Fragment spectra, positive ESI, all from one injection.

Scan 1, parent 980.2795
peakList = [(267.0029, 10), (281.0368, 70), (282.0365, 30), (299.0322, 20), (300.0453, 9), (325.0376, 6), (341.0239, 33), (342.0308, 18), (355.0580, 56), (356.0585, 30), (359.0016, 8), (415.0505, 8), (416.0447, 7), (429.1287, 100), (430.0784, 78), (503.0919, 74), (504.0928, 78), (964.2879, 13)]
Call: Likely siloxane background ion. A better scan would help confirm this. RT 1474 s.

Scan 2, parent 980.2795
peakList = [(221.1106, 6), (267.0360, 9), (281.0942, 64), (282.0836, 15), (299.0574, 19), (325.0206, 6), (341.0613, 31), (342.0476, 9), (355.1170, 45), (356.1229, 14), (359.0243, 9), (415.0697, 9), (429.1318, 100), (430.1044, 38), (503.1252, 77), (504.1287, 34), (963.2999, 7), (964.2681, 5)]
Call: Likely siloxane background ion. A better scan would help confirm this. RT 1475 s.

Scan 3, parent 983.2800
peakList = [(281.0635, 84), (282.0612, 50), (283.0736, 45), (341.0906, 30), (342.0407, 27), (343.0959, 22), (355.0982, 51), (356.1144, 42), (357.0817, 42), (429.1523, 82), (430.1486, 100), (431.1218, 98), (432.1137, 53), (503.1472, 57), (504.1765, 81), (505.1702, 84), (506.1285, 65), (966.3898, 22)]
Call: Likely siloxane background ion. A better scan would help confirm this. RT 1476 s.

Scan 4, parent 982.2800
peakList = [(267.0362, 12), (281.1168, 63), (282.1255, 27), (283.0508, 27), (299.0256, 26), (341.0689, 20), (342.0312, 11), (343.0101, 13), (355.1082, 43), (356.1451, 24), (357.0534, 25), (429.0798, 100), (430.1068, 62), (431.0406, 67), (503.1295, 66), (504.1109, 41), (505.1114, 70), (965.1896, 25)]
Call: Ion formula probably C43H52NO25+. A better scan would help confirm this. RT 1485 s.
Annotated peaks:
281.1168 C18H17O3+
282.1255 C18H18O3+•
299.0256 C8H11O12+
341.0689 C21H11NO4+•
342.0312 C9H12NO13+
356.1451 C27H18N+
357.0534 C10H15NO13+•
430.1068 C28H16NO4+
503.1295 C35H19O4+
504.1109 C20H24O15+•

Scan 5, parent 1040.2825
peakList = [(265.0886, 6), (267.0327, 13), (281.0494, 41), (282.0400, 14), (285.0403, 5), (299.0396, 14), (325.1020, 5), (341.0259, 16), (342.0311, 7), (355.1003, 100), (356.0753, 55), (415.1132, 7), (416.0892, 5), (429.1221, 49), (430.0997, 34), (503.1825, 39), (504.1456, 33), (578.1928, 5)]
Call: Likely siloxane background ion. A better scan would help confirm this. RT 1492 s.

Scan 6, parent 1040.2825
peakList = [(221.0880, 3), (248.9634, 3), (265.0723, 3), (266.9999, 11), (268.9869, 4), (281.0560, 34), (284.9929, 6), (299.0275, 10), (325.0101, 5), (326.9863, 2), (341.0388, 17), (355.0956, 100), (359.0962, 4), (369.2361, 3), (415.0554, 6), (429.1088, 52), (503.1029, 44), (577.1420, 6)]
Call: Likely siloxane background ion. A better scan would help confirm this. RT 1493 s.

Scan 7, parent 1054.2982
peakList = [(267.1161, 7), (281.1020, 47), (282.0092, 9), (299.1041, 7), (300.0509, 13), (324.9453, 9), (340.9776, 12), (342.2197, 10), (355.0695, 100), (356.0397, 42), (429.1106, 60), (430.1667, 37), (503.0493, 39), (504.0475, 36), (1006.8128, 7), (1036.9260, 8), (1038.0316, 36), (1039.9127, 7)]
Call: Likely siloxane background ion. A better scan would help confirm this. RT 1502 s.

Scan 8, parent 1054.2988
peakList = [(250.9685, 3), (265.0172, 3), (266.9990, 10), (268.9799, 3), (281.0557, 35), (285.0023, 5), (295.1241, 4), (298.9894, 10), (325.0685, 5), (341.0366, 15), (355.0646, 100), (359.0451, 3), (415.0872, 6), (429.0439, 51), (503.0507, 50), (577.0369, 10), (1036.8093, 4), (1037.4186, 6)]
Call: Likely siloxane background ion. A better scan would help confirm this. RT 1503 s.

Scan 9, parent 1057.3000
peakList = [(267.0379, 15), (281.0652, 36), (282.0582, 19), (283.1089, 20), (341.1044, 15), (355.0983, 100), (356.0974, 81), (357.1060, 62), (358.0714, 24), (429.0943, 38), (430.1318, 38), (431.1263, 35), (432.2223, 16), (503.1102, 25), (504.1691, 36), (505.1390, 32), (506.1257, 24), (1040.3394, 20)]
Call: Likely siloxane background ion. A better scan would help confirm this. RT 1503 s.

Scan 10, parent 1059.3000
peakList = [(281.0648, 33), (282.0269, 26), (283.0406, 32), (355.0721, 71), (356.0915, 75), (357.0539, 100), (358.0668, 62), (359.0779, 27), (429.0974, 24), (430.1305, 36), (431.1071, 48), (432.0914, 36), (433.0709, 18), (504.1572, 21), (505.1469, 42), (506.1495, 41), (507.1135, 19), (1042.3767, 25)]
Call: Ion formula probably C49H55O26+. RT 1505 s.
Annotated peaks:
281.0648 C13H13O7+
355.0721 C8H19O15+
359.0779 C18H15O8+
429.0974 C25H17O7+
432.0914 C17H20O13+•
504.1572 C32H24O6+•
507.1135 C23H23O13+

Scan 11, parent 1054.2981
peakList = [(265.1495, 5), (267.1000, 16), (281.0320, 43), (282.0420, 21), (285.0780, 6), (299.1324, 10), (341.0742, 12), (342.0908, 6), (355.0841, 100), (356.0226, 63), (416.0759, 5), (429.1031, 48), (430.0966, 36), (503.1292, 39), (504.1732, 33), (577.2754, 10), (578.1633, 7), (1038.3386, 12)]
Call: Likely siloxane background ion. A better scan would help confirm this. RT 1511 s.

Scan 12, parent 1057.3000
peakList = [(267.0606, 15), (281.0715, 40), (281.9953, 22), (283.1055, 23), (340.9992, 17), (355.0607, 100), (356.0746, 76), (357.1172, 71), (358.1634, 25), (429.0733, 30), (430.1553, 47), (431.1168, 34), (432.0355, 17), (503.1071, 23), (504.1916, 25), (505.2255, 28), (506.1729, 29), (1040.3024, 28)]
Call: Likely siloxane background ion. A better scan would help confirm this. RT 1512 s.

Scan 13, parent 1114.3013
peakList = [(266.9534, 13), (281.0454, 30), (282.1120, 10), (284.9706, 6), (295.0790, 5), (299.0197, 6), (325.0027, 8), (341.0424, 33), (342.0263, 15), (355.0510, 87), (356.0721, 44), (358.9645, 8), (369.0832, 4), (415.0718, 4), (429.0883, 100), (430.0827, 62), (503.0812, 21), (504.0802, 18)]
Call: Likely siloxane background ion. A better scan would help confirm this. RT 1517 s.

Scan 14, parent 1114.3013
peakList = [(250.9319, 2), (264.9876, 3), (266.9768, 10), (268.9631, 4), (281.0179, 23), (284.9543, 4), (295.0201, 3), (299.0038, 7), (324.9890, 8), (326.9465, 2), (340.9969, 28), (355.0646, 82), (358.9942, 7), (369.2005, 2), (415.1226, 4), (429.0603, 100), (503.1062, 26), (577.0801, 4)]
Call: Likely siloxane background ion. A better scan would help confirm this. RT 1517 s.

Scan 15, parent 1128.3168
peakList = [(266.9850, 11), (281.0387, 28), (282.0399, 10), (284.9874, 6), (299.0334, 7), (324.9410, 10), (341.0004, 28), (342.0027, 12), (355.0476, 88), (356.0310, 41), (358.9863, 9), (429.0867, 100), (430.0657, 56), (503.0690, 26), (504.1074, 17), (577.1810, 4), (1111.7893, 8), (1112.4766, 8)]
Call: Likely siloxane background ion. A better scan would help confirm this. RT 1526 s.

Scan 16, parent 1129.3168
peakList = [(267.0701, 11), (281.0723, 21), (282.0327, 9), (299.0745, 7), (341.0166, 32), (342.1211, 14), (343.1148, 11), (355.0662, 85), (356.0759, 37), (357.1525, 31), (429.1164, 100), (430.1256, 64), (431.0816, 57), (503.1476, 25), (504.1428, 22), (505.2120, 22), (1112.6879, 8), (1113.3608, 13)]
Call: Likely siloxane background ion. A better scan would help confirm this. RT 1536 s.

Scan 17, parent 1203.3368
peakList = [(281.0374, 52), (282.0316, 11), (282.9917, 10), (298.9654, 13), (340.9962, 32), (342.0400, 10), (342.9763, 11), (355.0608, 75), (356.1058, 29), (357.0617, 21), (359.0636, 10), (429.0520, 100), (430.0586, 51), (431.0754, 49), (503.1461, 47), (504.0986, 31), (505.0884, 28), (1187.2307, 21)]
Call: Likely siloxane background ion. A better scan would help confirm this. RT 1546 s.

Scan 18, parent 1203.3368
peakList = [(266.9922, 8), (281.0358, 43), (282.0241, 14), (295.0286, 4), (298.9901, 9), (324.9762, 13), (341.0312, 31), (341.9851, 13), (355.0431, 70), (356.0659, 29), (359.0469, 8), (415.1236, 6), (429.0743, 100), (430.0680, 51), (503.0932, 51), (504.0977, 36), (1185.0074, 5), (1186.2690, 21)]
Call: Likely siloxane background ion. A better scan would help confirm this. RT 1547 s.

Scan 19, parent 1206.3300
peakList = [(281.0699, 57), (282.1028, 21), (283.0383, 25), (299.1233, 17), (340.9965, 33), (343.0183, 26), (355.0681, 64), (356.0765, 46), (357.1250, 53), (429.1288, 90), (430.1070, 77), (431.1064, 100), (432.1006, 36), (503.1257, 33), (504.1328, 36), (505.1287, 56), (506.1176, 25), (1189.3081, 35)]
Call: Likely siloxane background ion. A better scan would help confirm this. RT 1547 s.

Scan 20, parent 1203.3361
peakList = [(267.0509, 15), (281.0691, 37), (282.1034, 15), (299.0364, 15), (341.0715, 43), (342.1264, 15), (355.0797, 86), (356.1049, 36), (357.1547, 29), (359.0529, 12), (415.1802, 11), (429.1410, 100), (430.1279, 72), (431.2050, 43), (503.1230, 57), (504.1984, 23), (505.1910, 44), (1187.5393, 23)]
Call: Likely siloxane background ion. A better scan would help confirm this. RT 1557 s.

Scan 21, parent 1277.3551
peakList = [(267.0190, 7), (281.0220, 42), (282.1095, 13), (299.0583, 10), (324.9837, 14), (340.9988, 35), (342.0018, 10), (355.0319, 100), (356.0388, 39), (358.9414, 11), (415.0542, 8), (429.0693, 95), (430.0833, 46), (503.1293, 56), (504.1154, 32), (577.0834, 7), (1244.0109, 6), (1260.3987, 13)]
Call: Likely siloxane background ion. A better scan would help confirm this. RT 1566 s.

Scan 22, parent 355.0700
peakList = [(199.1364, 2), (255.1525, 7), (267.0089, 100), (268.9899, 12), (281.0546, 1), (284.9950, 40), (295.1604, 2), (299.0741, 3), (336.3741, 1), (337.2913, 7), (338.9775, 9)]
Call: Likely siloxane background ion. A better scan would help confirm this. RT 1573 s.

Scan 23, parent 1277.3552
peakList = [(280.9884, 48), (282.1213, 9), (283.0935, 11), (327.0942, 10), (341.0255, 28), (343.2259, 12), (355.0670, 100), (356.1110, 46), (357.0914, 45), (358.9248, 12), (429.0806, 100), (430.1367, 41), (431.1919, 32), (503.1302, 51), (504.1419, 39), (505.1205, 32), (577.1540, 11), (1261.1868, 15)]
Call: Likely siloxane background ion. A better scan would help confirm this. RT 1574 s.

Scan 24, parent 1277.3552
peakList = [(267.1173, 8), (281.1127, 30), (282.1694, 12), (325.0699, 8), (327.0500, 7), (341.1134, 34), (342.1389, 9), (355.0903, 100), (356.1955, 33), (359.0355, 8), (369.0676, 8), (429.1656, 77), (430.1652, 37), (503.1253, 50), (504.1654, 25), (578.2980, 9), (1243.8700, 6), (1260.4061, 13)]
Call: Likely siloxane background ion. A better scan would help confirm this. RT 1574 s.

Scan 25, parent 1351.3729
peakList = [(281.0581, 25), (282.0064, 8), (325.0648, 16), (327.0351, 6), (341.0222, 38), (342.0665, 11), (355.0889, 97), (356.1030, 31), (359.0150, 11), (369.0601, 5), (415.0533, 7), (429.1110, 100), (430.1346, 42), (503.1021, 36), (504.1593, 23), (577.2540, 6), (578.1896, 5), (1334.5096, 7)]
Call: Likely siloxane background ion. A better scan would help confirm this. RT 1584 s.

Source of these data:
Acquired on: LTQ Velos ETD
Method: LC-MS/MS lipidomics, positive mode
Run type: blank
Study: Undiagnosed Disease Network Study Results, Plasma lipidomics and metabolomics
